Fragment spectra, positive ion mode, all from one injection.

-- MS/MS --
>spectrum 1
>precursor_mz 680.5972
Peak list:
147.119 : 0.02
161.134 : 0.03
277.215 : 0.09 C18H29O2+
295.226 : 0.26 C18H31O3+
369.350 : 1.00 C27H45+
495.260 : 0.04
551.323 : 0.05
607.388 : 0.08
662.674 : 0.16
663.449 : 0.27
663.564 : 0.45
-> Tentatively CCCc1oc(CCCCCCCCC(=O)OC2CCC3(C)C(=CCC4C3CCC3(C)C(C(C)CCCC(C)C)CCC43)C2)c(C)c1C or a related isomer (C45H74O3, [M+NH4]+). This scan alone may not settle the call. tR 9.5 min.

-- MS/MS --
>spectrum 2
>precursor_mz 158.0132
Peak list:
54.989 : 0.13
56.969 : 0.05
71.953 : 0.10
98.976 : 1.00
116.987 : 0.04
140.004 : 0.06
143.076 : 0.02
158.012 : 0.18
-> Likely inorganic or metal-containing ion. tR 9.2 min.

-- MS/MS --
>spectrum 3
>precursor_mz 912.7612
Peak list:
339.290 : 0.02
577.519 : 0.03
599.502 : 0.05 C39H67O4+
601.518 : 1.00 C39H69O4+
603.532 : 0.35 C39H71O4+
613.482 : 0.05 C39H65O5+
615.497 : 0.03
625.518 : 0.03
877.726 : 0.03
895.736 : 0.27 C57H99O7+ loss of NH3
912.761 : 0.90 C57H102NO7+ precursor
-> Tentative composition C57H102NO7+. tR 9.9 min.

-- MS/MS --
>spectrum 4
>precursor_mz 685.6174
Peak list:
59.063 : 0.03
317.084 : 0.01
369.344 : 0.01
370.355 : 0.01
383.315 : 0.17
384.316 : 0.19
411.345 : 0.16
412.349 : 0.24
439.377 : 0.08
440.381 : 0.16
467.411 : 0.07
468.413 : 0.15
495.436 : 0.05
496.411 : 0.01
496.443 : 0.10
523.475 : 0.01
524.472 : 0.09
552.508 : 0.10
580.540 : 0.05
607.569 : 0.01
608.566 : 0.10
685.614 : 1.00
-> Tentative composition C41H82NO6+. What was isolated is the M+1 isotope of that ion. tR 9.2 min.

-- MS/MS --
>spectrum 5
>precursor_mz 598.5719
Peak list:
297.278 : 0.96 C19H37O2+
325.309 : 1.00 C21H41O2+
563.500 : 0.04
581.545 : 0.04
598.574 : 0.75 C37H76NO4+ precursor
-> Likely formula C37H72O4 ([M+NH4]+, ion C37H76NO4+). This scan alone may not settle the call. tR 9.4 min.
Structure candidates for C37H72O4 [M+NH4]+, most likely first: 2-hexadecanoyloxypropyl octadecanoate, CCCCCCCCCCCCCCCCCC(=O)OCC(C)OC(=O)CCCCCCCCCCCCCCC (0.15); 1-hexadecanoyloxypropan-2-yl octadecanoate, CCCCCCCCCCCCCCCCCC(=O)OC(C)COC(=O)CCCCCCCCCCCCCCC (0.14); 3-hexadecanoyloxypropyl octadecanoate, CCCCCCCCCCCCCCCCCC(=O)OCCCOC(=O)CCCCCCCCCCCCCCC (0.04); not listed (0.67)

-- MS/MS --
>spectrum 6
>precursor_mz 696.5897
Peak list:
161.132 : 0.01
243.212 : 0.01
285.261 : 0.01
293.209 : 0.02
311.221 : 0.05 C18H31O4+
313.278 : 0.01
337.236 : 0.02 C20H33O4+
339.289 : 0.03 C21H39O3+
369.351 : 0.37 C27H45+
397.366 : 0.03 C25H49O3+
581.538 : 0.06
661.607 : 0.17
679.578 : 0.03
694.348 : 0.01
696.590 : 1.00 C45H78NO4+ precursor
-> Likely formula C45H74O4 ([M+NH4]+, ion C45H78NO4+). Class: Steroids and steroid derivatives. tR 9.3 min.

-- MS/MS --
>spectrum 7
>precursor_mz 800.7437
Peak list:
184.076 : 0.08 C12H10NO+
236.239 : 0.03
264.268 : 0.38 C18H34N+
282.275 : 0.02
411.062 : 0.03
479.413 : 0.03
481.427 : 0.03
500.485 : 0.03
502.497 : 0.24 C34H64NO+
518.503 : 0.03
520.508 : 0.58 C34H66NO2+
544.504 : 0.14
546.525 : 0.03
561.477 : 0.04
599.498 : 0.04
718.599 : 0.15
742.553 : 0.02
765.684 : 0.09
765.721 : 0.06
782.736 : 1.00 C52H96NO3+ loss of H2O
783.646 : 0.05
800.740 : 0.47 C52H98NO4+ precursor
-> Likely formula C52H97NO4 ([M+H]+, ion C52H98NO4+). tR 9.5 min.
Structure candidates for C52H97NO4 [M+H]+, most likely first: CCCCCC=CCC=CCCCCCCCC(=O)OCC(NC(=O)CCCCCCCCCCCCCCC)C(O)C=CCCCCCCCCCCCCC (in silico) (0.17); not listed (0.83)

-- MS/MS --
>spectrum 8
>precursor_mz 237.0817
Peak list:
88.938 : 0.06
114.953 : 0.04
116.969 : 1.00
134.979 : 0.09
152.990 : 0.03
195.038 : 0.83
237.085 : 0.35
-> Likely calcium adduct ion: CaC8H21O3S+. tR 9.2 min.

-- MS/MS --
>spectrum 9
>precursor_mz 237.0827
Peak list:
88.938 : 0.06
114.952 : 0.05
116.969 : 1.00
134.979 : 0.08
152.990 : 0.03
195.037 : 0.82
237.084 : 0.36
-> Likely calcium adduct ion: CaC8H21O3S+. tR 9.7 min.

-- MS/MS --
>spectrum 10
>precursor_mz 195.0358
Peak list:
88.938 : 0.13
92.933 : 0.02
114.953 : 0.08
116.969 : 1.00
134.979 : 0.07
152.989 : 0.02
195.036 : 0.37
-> Likely inorganic or metal-containing ion. tR 9.6 min.

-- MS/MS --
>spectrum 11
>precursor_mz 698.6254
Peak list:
161.134 : 0.06 C12H17+
281.284 : 0.07 C19H37O+
287.278 : 0.05
341.307 : 0.14 C21H41O3+
360.351 : 0.41
367.333 : 0.14
369.350 : 0.86 C27H45+
370.353 : 0.09
371.356 : 0.10
411.362 : 0.05
425.363 : 0.17 C26H49O4+
439.379 : 0.36 C27H51O4+
453.392 : 0.39 C28H53O4+
467.401 : 0.06
481.423 : 0.42 C30H57O4+
509.455 : 0.47 C32H61O4+
537.486 : 0.06 C34H65O4+
640.624 : 1.00 C40H82NO4+ loss of C2H2O2
647.581 : 0.08
675.598 : 0.10
681.595 : 0.44
681.618 : 0.16
-> Tentative composition C42H84NO6+. Class: Glycerolipids. tR 9.3 min.

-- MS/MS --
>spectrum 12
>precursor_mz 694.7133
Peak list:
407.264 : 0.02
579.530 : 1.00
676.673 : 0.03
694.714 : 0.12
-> Likely inorganic or metal-containing ion. tR 9.4 min.

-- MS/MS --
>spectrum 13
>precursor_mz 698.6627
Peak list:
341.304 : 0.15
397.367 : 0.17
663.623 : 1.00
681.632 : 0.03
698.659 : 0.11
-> Composition C43H88NO5+; not identified further. This scan alone may not settle the call. tR 9.6 min.

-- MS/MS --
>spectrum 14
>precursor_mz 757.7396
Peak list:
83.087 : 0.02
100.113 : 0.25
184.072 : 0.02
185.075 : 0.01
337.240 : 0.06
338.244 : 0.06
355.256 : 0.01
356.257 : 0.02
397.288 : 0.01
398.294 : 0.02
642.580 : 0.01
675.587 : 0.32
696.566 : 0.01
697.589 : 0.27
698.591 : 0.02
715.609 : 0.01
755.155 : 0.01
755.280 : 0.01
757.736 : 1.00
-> Low-mass fragments fit 100.113 C6H14N+, 83.087 C6H11+. Formula: undetermined. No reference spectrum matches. tR 9.4 min.

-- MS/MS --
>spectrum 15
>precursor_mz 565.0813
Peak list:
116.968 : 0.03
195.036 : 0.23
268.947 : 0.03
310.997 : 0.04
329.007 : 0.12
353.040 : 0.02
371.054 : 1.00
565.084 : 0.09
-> Formula candidates: C27H22N2O8PS+ (96% of fragment height). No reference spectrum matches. tR 9.3 min.

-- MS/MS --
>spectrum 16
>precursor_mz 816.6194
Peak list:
184.074 : 0.28
185.076 : 0.04
337.240 : 0.09
696.586 : 0.25
754.535 : 0.03
756.603 : 1.00 C45H84NNaO4P+ loss of C2H4O2
757.607 : 0.10
758.565 : 0.17
-> Tentative composition C47H88NNaO6P+. This ion alone may not settle the call. tR 9.4 min.

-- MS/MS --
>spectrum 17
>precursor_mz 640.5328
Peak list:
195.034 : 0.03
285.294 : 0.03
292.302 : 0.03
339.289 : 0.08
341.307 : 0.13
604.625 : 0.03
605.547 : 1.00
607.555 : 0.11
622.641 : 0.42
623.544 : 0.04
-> Likely inorganic or metal-containing ion. This scan alone may not settle the call. tR 8.9 min.

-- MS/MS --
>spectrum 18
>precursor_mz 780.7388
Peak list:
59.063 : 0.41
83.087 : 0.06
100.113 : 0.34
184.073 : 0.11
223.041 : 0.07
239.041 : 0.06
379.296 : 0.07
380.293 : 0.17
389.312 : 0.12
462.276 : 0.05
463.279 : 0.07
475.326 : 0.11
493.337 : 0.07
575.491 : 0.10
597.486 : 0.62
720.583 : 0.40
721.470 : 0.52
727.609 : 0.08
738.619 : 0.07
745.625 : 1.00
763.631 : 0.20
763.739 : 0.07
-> Tentative composition C49H98NO5+. This scan alone may not settle the call. tR 9.7 min.

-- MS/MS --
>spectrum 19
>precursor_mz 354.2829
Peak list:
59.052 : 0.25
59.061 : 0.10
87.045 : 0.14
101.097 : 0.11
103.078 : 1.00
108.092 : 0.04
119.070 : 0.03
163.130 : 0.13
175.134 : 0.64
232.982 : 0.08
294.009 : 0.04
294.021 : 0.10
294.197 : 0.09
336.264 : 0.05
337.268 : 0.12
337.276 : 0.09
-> Low-mass fragments fit 101.097 C6H13O+, 87.045 C4H7O2+, 59.061 C2H7N2+. Formula: undetermined. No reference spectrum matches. tR 9.3 min.

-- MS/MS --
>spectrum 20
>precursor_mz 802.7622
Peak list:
184.072 : 0.18 C9H12O4+•
236.236 : 0.05 C16H30N+
262.253 : 0.08 C18H32N+
264.269 : 0.28 C18H34N+
481.424 : 0.11 C30H57O4+
502.491 : 0.18
505.423 : 0.09 C32H57O4+
507.436 : 0.05
518.488 : 0.14
520.505 : 0.41
522.526 : 0.09 C34H68NO2+
528.510 : 0.06
530.526 : 0.06
543.434 : 0.08
545.461 : 0.13
546.519 : 0.14
563.503 : 0.13 C36H67O4+
601.528 : 0.10
717.635 : 0.06
784.752 : 1.00 C52H98NO3+ loss of H2O
785.658 : 0.09
802.758 : 0.56 C52H100NO4+ precursor
-> Likely formula C52H99NO4 ([M+H]+, ion C52H100NO4+). This scan alone may not settle the call. tR 9.7 min.
Structure candidates for C52H99NO4 [M+H]+, most likely first: CCCCCCCCC=CCCCCCCCC(=O)OCC(NC(=O)CCCCCCCCCCCCCCC)C(O)C=CCCCCCCCCCCCCC (0.42); CCCCCCCCC=CCCCCCCCC(=O)NC(COC(=O)CCCCCCCCCCCCCCC)C(O)C=CCCCCCCCCCCCCC (0.13); not listed (0.45)

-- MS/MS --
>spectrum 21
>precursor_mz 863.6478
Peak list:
59.063 : 0.01
88.075 : 0.02
195.040 : 0.02
547.458 : 0.02
547.498 : 0.01
548.484 : 0.05
549.487 : 0.06 C35H65O4+
550.487 : 0.11 C37H67K+•
552.507 : 0.03
575.500 : 0.26 C39H68K+
576.503 : 0.68 C39H69K+•
577.519 : 0.06 C37H69O4+
578.519 : 0.12 C39H71K+•
589.476 : 0.02
590.501 : 0.03
603.532 : 0.10 C39H71O4+
604.537 : 0.19 C41H73K+•
805.769 : 0.02
846.696 : 0.02
846.726 : 0.06
861.001 : 0.04
863.652 : 1.00 C53H92KO6+ precursor
-> Tentative composition C53H92KO6+. tR 9.9 min.

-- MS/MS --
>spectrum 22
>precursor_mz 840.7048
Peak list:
259.207 : 0.01 C18H27O+
285.239 : 0.01
337.274 : 0.01 C21H37O3+
493.426 : 0.01 C31H57O4+
519.436 : 0.11
521.456 : 0.05 C33H61O4+
543.439 : 0.09 C35H59O4+
545.454 : 0.14 C35H61O4+
547.471 : 0.14 C35H63O4+
567.440 : 0.02 C37H59O4+
569.453 : 0.03
571.472 : 0.01 C37H63O4+
573.483 : 0.03
595.468 : 0.09
597.485 : 0.02 C39H65O4+
599.501 : 0.02 C39H67O4+
623.504 : 0.03 C41H67O4+
780.601 : 0.02
782.564 : 0.01
805.666 : 0.02 C53H89O5+ loss of H2O + NH3
823.672 : 0.14
840.702 : 1.00 C53H94NO6+ precursor
-> Composition C53H94NO6+; not identified further. Class: Glycerolipids. tR 9.7 min.

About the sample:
Sample origin: Homo sapiens
Method: positive mode QTOF
Material: fasted plasma
Clinical group: bipolar disorder
Data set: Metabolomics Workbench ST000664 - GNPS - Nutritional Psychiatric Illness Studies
